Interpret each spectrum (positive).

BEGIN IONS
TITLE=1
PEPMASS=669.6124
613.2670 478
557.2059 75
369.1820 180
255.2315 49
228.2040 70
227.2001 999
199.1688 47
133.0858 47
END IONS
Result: Tentative composition C40H81N2O5+. It comes off at 28.0 min.
Assigned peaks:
- 199.1688 = C12H23O2+
- 227.2001 = C14H27O2+
- 255.2315 = C16H31O2+

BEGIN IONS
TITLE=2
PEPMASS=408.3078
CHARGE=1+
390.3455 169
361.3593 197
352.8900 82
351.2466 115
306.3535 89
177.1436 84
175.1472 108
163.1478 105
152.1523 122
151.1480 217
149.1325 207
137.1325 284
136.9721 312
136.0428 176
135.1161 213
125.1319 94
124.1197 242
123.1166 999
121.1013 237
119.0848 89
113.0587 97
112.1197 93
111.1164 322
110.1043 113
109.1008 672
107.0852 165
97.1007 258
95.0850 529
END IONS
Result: Formula candidates: C24H42NO4+ (67% of fragment height). Fragments with one fitting formula: 163.1478 C12H19+, 151.1480 C11H19+, 149.1325 C11H17+, 137.1325 C10H17+, 135.1161 C10H15+, 125.1319 C9H17+, 123.1166 C9H15+, 121.1013 C9H13+, 119.0848 C9H11+, 111.1164 C8H15+, 109.1008 C8H13+, 107.0852 C8H11+, 97.1007 C7H13+, 95.0850 C7H11+. It comes off at 27.7 min.

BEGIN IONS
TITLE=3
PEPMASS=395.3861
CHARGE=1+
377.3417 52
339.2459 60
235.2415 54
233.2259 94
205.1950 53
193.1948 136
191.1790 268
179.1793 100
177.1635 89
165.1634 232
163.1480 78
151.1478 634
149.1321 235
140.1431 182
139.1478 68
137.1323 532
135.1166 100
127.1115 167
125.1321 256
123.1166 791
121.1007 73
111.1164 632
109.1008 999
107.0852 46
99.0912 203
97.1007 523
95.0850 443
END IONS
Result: Ion C26H51O2+, likely [M+H]+ of C26H50O2; structure open. It comes off at 28.8 min.
Assigned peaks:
- 95.0850 = C7H11+
- 97.1007 = C7H13+
- 107.0852 = C8H11+
- 109.1008 = C8H13+
- 111.1164 = C8H15+
- 121.1007 = C9H13+
- 123.1166 = C9H15+
- 125.1321 = C9H17+
- 127.1115 = C8H15O+
- 135.1166 = C10H15+
- 137.1323 = C10H17+
- 139.1478 = C10H19+
- 149.1321 = C11H17+
- 151.1478 = C11H19+
- 163.1480 = C12H19+
- 165.1634 = C12H21+
- 177.1635 = C13H21+
- 179.1793 = C13H23+
- 191.1790 = C14H23+
- 193.1948 = C14H25+
- 205.1950 = C15H25+
- 235.2415 = C17H31+

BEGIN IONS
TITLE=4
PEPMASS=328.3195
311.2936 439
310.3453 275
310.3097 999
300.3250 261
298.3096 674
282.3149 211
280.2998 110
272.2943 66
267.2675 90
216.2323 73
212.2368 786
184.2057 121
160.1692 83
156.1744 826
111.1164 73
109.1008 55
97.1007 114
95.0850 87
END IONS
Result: [M+H]+ of C20H41NO2; probably NAE 18:0, CCCCCCCCCCCCCCCCCC(=O)NCCO or a near isomer. Likely class: Organonitrogen compounds. It comes off at 28.8 min.
Assigned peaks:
- 95.0850 = C7H11+
- 97.1007 = C7H13+
- 109.1008 = C8H13+
- 111.1164 = C8H15+
- 156.1744 = C10H22N+
- 160.1692 = C9H22NO+
- 184.2057 = C12H26N+
- 212.2368 = C14H30N+
- 216.2323 = C13H30NO+
- 267.2675 = C18H35O+ loss of C2H7NO
- 272.2943 = C17H38NO+ loss of C3H4O
- 280.2998 = C19H38N+ loss of CH4O2
- 282.3149 = C19H40N+ loss of CH2O2
- 298.3096 = C19H40NO+ loss of CH2O
- 300.3250 = C19H42NO+ loss of CO
- 310.3097 = C20H40NO+ loss of H2O
- 311.2936 = C20H39O2+ loss of NH3
Structure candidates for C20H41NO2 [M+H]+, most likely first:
- NAE 18:0, CCCCCCCCCCCCCCCCCC(=O)NCCO 0.35
- none of these 0.65

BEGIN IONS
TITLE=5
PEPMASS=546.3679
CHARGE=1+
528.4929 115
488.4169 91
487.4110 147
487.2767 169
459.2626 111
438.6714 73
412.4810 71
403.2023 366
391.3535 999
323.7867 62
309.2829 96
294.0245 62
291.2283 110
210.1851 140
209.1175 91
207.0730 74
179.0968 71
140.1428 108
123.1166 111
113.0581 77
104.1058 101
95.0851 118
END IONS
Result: Fragments with one fitting formula: 140.1428 C9H18N+, 123.1166 C9H15+, 95.0851 C7H11+. It comes off at 27.5 min.

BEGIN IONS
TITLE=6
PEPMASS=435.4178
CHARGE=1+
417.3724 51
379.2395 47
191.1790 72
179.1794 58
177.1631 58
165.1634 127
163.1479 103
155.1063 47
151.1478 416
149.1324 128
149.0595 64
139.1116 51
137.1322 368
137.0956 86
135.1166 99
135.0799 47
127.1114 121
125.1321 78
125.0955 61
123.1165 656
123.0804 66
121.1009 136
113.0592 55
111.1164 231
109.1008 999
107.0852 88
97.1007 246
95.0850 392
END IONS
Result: Ion C29H55O2+, likely [M+H]+ of C29H54O2; structure open. This scan alone may not settle the call. It comes off at 28.3 min.
Assigned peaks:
- 95.0850 = C7H11+
- 97.1007 = C7H13+
- 107.0852 = C8H11+
- 109.1008 = C8H13+
- 111.1164 = C8H15+
- 113.0592 = C6H9O2+
- 121.1009 = C9H13+
- 123.0804 = C8H11O+
- 123.1165 = C9H15+
- 125.0955 = C8H13O+
- 125.1321 = C9H17+
- 127.1114 = C8H15O+
- 135.0799 = C9H11O+
- 135.1166 = C10H15+
- 137.0956 = C9H13O+
- 137.1322 = C10H17+
- 139.1116 = C9H15O+
- 149.1324 = C11H17+
- 151.1478 = C11H19+
- 155.1063 = C9H15O2+
- 163.1479 = C12H19+
- 165.1634 = C12H21+
- 177.1631 = C13H21+
- 179.1794 = C13H23+
- 191.1790 = C14H23+

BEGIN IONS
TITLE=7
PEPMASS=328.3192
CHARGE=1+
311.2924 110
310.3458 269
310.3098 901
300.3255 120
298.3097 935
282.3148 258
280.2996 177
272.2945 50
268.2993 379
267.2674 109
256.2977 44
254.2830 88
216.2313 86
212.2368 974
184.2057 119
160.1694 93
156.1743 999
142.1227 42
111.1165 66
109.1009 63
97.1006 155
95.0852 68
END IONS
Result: [M+H]+ of C20H41NO2; probably NAE 18:0, CCCCCCCCCCCCCCCCCC(=O)NCCO or a near isomer. It comes off at 27.6 min.
Assigned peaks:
- 95.0852 = C7H11+
- 97.1006 = C7H13+
- 109.1009 = C8H13+
- 111.1165 = C8H15+
- 142.1227 = C8H16NO+
- 156.1743 = C10H22N+
- 160.1694 = C9H22NO+
- 184.2057 = C12H26N+
- 212.2368 = C14H30N+
- 216.2313 = C13H30NO+
- 254.2830 = C17H36N+ loss of C3H6O2
- 267.2674 = C18H35O+ loss of C2H7NO
- 268.2993 = C18H38N+ loss of C2H4O2
- 272.2945 = C17H38NO+ loss of C3H4O
- 280.2996 = C19H38N+ loss of CH4O2
- 282.3148 = C19H40N+ loss of CH2O2
- 298.3097 = C19H40NO+ loss of CH2O
- 300.3255 = C19H42NO+ loss of CO
- 310.3098 = C20H40NO+ loss of H2O
- 311.2924 = C20H39O2+ loss of NH3
Structure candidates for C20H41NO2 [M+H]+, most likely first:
- NAE 18:0, CCCCCCCCCCCCCCCCCC(=O)NCCO 0.34
- none of these 0.66

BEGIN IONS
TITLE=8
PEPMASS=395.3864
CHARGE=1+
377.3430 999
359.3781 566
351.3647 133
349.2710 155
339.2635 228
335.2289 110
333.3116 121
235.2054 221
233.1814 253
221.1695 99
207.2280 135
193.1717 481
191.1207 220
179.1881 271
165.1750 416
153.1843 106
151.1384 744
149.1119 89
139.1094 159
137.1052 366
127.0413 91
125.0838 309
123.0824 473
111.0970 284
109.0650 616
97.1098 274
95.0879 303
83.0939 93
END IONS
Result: Composition C26H51O2+; not identified further. This scan alone may not settle the call. Some main peaks are unassigned, so the spectrum may be mixed. It comes off at 27.7 min.

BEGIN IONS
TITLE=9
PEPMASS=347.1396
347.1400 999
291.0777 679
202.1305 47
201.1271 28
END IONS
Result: Formula candidates: C18H23N2O3S+ (95% of fragment height). Losses from the precursor: C4H8 to 291.0777. It comes off at 27.6 min.

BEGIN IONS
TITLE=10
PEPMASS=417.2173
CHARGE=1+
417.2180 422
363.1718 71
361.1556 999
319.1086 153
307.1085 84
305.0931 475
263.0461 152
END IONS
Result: Formula candidates: C24H34O4P+ (96% of fragment height). Losses from the precursor: C4H8 to 361.1556. It comes off at 28.6 min.

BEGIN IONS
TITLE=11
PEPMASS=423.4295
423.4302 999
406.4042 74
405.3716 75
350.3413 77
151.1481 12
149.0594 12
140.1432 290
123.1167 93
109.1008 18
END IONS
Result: Tentatively N-(2,2,6,6-tetramethylpiperidin-4-yl)octadecanamide, CCCCCCCCCCCCCCCCCC(=O)NC1CC(C)(C)NC(C)(C)C1 or a related isomer (C27H54N2O, [M+H]+). Likely class: Fatty Acyls. It comes off at 27.7 min.
Assigned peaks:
- 109.1008 = C8H13+
- 123.1167 = C9H15+
- 140.1432 = C9H18N+
- 151.1481 = C11H19+
- 350.3413 = C23H44NO+ loss of C4H11N
- 406.4042 = C27H52NO+ loss of NH3
- 423.4302 = C27H55N2O+ (precursor)
Structure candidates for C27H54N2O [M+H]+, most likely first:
- N-(2,2,6,6-tetramethylpiperidin-4-yl)octadecanamide, CCCCCCCCCCCCCCCCCC(=O)NC1CC(C)(C)NC(C)(C)C1 0.64
- none of these 0.36

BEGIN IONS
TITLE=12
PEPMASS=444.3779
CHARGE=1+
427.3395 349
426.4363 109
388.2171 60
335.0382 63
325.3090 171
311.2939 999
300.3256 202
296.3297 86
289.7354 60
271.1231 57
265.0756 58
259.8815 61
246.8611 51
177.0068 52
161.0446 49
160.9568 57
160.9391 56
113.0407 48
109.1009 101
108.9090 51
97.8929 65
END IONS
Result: Formula candidates: C24H50N3O4+ (47% of fragment height). Fragments with one fitting formula: 109.1009 C8H13+. It comes off at 28.1 min.

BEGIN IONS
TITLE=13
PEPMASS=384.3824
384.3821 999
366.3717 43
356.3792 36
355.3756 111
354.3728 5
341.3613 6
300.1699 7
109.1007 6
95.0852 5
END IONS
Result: Tentative composition C24H50NO2+. It comes off at 27.8 min.

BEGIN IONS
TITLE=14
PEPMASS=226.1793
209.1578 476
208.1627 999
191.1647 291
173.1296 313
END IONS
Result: Composition C13H24NO2+; not identified further. This scan alone may not settle the call. Some main peaks are unassigned, so the spectrum may be mixed. It comes off at 27.5 min.

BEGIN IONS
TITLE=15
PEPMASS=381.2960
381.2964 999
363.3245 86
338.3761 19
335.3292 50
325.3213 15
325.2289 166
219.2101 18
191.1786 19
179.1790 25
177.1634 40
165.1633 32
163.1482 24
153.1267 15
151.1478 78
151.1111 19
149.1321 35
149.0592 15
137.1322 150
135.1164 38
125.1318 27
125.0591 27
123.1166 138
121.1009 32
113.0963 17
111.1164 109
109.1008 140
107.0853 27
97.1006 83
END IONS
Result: Tentative composition C21H42NaO4+. This scan alone may not settle the call. It comes off at 28.3 min.
Assigned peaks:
- 97.1006 = C7H13+
- 107.0853 = C8H11+
- 109.1008 = C8H13+
- 111.1164 = C8H15+
- 113.0963 = C7H13O+
- 121.1009 = C9H13+
- 123.1166 = C9H15+
- 125.0591 = C7H9O2+
- 125.1318 = C9H17+
- 135.1164 = C10H15+
- 137.1322 = C10H17+
- 149.1321 = C11H17+
- 151.1111 = C10H15O+
- 151.1478 = C11H19+
- 153.1267 = C10H17O+
- 163.1482 = C12H19+
- 165.1633 = C12H21+
- 177.1634 = C13H21+
- 179.1790 = C13H23+
- 191.1786 = C14H23+
- 381.2964 = C21H42NaO4+ (precursor)

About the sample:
Sample origin: Homo sapiens
Mass spectrometer: LTQ Orbitrap Velos
Time: 0 h
Method: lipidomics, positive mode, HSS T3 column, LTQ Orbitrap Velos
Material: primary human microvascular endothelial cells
Extract: MPLEx chloroform phase (lipids)
Treatment: mock infection
Project: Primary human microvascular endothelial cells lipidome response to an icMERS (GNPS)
Tags: omics, lipidomics, MERS-CoV
